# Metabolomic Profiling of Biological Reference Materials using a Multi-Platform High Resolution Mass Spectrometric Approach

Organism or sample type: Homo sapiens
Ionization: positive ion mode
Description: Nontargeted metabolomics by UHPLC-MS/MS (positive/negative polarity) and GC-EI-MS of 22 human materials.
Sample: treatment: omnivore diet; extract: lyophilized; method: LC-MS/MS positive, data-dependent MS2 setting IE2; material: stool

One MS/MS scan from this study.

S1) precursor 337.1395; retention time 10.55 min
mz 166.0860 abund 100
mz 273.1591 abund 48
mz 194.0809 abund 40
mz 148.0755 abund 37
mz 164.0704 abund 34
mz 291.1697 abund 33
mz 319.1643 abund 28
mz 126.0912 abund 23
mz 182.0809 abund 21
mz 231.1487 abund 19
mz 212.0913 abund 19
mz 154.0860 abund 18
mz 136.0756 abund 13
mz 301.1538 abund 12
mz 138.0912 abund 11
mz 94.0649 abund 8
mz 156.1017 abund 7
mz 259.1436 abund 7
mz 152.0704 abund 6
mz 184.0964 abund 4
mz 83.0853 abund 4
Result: Formula candidates: C16H21N2O6+ (score 0.59, explains 84%). If right, neutral C16H20N2O6, [M+H]+. Under C16H21N2O6+: fragments: 259.1436 C15H19N2O2+, 231.1487 C14H19N2O+, 212.0913 C10H14NO4+, 194.0809 C10H12NO3+, 184.0964 C9H14NO3+, 182.0809 C9H12NO3+, 166.0860 C9H12NO2+, 164.0704 C9H10NO2+, 156.1017 C8H14NO2+, 154.0860 C8H12NO2+, 152.0704 C8H10NO2+, 148.0755 C9H10NO+, 138.0912 C8H12NO+, 136.0756 C8H10NO+, 126.0912 C7H12NO+, 94.0649 C6H8N+, 83.0853 C6H11+. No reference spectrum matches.
